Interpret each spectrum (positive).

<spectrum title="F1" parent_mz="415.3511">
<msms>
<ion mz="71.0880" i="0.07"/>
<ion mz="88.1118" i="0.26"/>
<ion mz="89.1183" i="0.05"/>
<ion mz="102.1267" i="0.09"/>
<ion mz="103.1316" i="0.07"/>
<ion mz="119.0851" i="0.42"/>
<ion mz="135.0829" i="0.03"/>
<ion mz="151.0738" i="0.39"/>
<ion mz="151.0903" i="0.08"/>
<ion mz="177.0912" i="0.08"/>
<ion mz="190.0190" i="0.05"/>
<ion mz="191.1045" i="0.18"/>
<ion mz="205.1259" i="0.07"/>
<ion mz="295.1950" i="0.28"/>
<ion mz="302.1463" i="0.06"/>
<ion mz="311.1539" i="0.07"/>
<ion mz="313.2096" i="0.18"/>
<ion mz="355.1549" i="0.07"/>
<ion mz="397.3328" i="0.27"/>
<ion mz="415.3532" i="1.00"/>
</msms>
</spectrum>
Fragments with one fitting formula: 119.0851 C9H11+, 88.1118 C5H14N+. Observed at 713 s.

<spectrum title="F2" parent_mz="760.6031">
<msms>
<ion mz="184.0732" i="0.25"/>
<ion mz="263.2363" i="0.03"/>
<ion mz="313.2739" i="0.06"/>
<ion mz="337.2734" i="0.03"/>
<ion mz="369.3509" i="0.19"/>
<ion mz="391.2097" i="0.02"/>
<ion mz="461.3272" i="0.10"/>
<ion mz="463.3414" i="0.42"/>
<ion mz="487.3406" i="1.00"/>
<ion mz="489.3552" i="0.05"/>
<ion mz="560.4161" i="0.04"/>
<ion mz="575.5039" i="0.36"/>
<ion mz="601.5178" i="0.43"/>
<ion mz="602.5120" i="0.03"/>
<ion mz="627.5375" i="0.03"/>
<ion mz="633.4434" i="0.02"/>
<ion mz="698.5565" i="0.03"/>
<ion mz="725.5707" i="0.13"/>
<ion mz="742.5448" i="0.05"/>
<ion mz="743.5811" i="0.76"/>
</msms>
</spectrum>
Precursor loses NH3 to 743.5811, H2O + NH3 to 725.5707. Observed at 472 s.

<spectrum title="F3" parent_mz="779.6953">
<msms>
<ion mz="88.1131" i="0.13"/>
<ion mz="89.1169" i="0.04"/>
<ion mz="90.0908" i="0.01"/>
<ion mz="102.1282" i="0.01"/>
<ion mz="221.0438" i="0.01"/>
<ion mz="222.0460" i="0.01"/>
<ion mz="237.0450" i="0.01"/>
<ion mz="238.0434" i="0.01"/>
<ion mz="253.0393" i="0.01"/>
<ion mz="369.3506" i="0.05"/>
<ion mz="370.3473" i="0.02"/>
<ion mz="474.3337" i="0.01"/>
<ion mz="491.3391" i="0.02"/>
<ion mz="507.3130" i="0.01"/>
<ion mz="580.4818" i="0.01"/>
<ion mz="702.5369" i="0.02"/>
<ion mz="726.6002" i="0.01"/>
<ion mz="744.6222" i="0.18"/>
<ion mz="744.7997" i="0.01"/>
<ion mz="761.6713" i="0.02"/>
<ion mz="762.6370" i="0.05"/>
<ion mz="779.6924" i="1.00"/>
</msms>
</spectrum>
Fragments with one fitting formula: 102.1282 C6H16N+, 88.1131 C5H14N+. Observed at 550 s.

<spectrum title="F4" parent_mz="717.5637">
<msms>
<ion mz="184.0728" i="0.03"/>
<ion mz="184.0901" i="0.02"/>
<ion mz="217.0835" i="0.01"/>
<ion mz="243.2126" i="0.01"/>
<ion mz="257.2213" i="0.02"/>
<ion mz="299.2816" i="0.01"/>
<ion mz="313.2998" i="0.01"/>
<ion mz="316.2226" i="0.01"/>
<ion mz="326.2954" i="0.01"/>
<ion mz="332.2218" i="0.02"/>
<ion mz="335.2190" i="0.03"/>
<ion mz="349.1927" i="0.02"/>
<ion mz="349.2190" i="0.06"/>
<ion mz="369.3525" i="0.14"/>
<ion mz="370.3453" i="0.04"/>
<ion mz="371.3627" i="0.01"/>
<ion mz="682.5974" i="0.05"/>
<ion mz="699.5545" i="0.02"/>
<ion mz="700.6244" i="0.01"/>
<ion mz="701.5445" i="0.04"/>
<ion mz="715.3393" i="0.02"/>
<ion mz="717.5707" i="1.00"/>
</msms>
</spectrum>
Precursor loses H2O to 699.5545. Observed at 524 s.

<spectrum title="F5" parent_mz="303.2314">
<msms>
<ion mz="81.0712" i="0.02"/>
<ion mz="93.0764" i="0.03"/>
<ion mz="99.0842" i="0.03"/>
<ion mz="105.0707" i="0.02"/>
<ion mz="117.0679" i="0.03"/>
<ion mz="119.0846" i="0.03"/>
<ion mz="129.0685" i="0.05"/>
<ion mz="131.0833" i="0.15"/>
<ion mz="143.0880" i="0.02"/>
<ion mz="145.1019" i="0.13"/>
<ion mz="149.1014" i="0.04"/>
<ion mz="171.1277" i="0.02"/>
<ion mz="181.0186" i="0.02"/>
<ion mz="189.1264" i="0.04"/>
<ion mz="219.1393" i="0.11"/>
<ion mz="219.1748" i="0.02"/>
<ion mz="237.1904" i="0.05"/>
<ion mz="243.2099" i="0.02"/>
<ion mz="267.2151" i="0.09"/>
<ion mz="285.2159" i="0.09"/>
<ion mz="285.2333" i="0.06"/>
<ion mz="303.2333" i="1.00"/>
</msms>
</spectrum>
Composition C20H31O2+; not identified further. Observed at 590 s.

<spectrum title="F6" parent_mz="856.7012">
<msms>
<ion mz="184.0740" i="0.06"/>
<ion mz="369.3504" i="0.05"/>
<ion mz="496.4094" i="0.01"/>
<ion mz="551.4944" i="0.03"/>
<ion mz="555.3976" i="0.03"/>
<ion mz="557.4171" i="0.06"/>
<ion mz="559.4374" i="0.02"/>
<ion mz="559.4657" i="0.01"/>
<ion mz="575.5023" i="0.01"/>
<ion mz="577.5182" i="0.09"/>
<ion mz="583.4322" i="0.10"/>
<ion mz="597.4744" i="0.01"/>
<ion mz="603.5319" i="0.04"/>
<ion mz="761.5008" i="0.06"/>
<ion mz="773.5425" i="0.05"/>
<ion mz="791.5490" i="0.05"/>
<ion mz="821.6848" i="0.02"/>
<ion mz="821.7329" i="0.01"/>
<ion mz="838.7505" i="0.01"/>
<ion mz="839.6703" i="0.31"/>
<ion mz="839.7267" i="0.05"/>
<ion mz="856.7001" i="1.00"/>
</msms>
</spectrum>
Tentative composition C53H94NO7+. Observed at 532 s.

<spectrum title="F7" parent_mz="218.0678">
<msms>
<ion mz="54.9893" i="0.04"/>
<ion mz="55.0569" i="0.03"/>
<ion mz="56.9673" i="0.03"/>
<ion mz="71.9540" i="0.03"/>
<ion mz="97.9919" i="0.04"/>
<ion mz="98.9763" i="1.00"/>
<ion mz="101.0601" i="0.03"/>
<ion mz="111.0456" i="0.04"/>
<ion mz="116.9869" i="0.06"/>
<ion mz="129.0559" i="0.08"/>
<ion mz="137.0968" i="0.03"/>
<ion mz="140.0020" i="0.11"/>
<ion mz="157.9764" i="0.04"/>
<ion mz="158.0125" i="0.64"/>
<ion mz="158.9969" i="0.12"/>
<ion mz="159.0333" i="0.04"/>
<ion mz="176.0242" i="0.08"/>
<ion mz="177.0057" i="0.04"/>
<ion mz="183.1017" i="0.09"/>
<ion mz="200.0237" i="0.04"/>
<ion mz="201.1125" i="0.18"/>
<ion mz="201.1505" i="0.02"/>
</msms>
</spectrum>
Reads as calcium adduct ion (CaC7H16NO4+). Observed at 858 s.

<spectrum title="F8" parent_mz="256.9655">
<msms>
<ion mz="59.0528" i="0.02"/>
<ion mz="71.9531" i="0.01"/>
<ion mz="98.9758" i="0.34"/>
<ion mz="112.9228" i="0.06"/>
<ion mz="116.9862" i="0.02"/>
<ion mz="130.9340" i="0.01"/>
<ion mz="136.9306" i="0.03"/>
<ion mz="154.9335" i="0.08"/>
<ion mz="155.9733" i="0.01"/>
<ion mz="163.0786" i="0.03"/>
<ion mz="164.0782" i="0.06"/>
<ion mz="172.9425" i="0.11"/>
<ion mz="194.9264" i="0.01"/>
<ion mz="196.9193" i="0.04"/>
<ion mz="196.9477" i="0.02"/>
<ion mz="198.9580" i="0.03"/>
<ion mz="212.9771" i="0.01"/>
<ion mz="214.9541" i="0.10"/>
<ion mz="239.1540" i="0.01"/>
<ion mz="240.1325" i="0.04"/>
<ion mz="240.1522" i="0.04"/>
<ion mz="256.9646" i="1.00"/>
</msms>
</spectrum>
Reads as inorganic or metal-containing ion. Observed at 1128 s.

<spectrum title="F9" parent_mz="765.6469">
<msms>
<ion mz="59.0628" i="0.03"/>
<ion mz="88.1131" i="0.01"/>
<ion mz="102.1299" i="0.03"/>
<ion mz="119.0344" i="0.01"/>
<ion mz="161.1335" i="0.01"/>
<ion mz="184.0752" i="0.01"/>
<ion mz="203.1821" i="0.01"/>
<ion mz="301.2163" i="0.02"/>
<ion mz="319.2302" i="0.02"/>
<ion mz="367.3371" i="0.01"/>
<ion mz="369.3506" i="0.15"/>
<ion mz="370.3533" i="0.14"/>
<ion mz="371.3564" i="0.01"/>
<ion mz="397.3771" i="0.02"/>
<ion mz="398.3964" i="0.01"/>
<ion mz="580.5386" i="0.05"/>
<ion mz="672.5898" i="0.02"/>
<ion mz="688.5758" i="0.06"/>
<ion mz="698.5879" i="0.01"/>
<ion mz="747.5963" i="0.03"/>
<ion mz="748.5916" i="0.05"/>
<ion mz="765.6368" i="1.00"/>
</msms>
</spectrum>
Tentative composition C49H85N2O4+. This ion alone may not settle the call. Observed at 540 s.

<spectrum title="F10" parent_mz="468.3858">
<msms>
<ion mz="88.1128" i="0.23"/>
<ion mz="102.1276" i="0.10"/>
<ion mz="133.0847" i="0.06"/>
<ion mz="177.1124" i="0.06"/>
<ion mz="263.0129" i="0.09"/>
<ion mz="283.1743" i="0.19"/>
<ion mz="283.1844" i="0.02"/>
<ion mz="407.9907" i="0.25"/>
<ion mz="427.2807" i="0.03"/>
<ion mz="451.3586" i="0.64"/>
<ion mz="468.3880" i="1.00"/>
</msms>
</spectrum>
Fragments with one fitting formula: 102.1276 C6H16N+, 88.1128 C5H14N+. Observed at 931 s.

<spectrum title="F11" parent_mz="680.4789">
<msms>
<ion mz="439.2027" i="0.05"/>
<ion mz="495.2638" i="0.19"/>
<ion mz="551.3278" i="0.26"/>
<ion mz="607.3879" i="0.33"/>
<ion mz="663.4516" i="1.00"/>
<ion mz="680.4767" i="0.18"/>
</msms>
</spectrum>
Tentative composition C42H67NO4P+. This ion alone may not settle the call. Observed at 1030 s.

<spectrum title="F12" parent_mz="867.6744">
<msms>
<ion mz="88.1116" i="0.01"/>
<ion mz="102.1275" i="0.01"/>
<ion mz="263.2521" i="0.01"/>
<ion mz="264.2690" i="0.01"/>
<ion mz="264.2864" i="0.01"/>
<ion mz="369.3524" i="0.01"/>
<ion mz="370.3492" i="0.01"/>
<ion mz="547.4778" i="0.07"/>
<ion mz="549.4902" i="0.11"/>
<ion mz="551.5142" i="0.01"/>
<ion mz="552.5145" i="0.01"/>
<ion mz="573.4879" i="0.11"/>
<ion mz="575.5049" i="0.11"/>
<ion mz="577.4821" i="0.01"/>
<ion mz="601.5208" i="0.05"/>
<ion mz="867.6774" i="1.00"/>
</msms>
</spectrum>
Fragments with one fitting formula: 102.1275 C6H16N+, 88.1116 C5H14N+. Observed at 614 s.

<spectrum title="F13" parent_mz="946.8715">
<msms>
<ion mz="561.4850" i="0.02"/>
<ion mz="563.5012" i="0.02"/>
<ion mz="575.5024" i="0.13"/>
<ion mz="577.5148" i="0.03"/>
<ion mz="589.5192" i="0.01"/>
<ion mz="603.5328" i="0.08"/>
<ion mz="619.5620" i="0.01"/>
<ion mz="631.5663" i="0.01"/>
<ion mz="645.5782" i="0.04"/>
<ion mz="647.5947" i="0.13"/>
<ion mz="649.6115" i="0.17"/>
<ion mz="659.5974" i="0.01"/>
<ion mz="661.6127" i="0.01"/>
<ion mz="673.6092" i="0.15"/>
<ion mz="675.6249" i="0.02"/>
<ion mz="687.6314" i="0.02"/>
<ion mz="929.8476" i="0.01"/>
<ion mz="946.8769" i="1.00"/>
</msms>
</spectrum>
Tentative composition C60H114NO6+. The selected precursor is its M+2 isotope peak. Observed at 673 s.

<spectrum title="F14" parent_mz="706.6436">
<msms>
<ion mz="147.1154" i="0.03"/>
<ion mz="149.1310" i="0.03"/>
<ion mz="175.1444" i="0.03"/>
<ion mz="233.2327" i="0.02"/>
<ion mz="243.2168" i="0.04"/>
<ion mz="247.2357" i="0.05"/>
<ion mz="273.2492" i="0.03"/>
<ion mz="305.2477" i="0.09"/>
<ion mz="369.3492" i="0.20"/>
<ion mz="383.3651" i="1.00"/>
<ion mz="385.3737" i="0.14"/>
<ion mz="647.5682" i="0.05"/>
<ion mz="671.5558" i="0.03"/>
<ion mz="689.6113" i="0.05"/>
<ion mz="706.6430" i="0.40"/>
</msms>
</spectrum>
Tentative formulas, best first: C46H85NNaO2+ 0.61. Observed at 657 s.

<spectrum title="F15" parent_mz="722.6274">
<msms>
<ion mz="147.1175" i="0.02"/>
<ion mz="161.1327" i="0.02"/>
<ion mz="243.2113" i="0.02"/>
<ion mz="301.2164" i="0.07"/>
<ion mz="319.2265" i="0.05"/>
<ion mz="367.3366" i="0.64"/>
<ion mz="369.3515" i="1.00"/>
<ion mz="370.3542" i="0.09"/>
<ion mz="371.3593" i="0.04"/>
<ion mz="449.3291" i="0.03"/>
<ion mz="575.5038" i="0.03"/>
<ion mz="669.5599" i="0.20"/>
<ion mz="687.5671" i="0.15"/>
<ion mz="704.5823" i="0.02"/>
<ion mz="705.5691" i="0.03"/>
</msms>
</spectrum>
Tentative composition C44H84NO6+. Observed at 469 s.
Fragment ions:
- 301.2164 C20H29O2+
- 319.2265 C20H31O3+
- 367.3366 C27H43+
- 369.3515 C27H45+

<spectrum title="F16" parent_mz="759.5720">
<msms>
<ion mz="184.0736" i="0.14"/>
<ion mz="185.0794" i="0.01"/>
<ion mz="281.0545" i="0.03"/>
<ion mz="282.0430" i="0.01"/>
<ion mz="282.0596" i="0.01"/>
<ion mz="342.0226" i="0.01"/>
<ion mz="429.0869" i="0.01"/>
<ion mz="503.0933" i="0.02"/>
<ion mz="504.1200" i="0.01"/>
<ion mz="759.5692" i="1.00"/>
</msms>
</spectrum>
Likely the lipid PC 34:2 (C42H80NO8P, [M+H]+). The selected precursor is its M+1 isotope peak. Observed at 893 s.

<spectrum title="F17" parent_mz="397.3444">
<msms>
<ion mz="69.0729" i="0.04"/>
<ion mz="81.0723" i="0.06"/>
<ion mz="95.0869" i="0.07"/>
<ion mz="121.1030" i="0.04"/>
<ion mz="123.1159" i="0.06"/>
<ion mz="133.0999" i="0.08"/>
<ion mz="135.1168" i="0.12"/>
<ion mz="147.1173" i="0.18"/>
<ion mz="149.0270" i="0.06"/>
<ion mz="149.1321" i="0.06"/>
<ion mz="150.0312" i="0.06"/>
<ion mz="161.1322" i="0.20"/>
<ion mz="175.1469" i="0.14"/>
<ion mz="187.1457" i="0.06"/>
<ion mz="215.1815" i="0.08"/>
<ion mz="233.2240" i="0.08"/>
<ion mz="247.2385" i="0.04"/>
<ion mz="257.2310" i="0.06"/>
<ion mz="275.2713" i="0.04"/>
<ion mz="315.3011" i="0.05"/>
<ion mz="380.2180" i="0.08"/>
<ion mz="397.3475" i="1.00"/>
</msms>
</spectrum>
Tentative composition C28H45O+. Observed at 585 s.

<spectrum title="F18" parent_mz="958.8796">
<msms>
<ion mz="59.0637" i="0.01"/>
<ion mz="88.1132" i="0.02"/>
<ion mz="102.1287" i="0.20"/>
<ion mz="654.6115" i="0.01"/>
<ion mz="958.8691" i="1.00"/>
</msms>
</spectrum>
Tentative composition C61H116NO6+. Observed at 630 s.

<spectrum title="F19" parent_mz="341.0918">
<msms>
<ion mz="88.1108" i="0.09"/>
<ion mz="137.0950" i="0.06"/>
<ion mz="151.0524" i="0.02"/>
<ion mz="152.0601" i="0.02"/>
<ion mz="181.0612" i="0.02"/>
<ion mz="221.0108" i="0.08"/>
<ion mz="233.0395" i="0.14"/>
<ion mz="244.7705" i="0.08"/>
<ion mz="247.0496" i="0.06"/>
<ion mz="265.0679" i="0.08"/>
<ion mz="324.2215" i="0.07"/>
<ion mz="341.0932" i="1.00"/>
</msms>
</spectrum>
Tentative composition C19H18O4P+. A better scan would help confirm this. Observed at 692 s.

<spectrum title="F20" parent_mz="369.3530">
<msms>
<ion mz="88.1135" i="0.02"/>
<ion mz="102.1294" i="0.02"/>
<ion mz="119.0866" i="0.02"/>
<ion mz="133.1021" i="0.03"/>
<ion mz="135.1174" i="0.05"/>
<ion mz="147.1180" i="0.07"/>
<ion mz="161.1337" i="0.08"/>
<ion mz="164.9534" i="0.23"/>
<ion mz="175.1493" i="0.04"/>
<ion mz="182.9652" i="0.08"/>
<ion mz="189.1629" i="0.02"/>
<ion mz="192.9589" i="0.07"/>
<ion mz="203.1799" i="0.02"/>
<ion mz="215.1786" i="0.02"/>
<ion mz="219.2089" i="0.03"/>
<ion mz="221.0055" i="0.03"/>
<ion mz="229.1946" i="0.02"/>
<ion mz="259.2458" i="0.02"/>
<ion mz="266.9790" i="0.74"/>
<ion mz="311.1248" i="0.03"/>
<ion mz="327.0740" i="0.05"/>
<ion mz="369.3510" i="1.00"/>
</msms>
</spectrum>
Fragments with one fitting formula: 161.1337 C12H17+, 147.1180 C11H15+, 135.1174 C10H15+. Observed at 1009 s.

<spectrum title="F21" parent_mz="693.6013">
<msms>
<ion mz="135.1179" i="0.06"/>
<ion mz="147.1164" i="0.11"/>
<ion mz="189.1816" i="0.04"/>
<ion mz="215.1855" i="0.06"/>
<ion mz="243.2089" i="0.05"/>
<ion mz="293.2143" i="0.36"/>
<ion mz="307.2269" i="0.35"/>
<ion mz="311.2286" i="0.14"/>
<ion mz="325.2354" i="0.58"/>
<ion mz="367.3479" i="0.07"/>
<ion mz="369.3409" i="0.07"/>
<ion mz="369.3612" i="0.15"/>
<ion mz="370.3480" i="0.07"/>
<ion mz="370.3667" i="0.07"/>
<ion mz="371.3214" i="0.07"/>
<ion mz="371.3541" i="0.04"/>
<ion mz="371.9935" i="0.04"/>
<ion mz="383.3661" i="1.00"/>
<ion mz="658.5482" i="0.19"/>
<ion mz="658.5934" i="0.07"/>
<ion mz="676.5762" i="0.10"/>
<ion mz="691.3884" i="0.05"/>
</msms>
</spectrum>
Precursor loses NH3 to 676.5762. Fragments with one fitting formula: 135.1179 C10H15+. Observed at 539 s.

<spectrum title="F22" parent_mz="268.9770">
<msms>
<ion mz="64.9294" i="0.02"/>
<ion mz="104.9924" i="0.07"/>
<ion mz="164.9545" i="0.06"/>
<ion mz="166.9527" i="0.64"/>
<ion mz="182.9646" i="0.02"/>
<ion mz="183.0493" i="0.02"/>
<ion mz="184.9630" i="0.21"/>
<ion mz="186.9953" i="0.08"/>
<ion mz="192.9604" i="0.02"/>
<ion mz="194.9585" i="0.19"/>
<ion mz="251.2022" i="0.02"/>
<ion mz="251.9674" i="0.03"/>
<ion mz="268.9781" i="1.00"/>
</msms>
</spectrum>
Reads as inorganic or metal-containing ion. Observed at 1065 s.

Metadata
Sample origin: Rattus norvegicus
Material: plasma
Time: 52 weeks of diet
Genotype: low capacity runner
Feeding state: Fast
Method: reversed phase LC-QTOF
Treatment: ad libitum feeding
Study: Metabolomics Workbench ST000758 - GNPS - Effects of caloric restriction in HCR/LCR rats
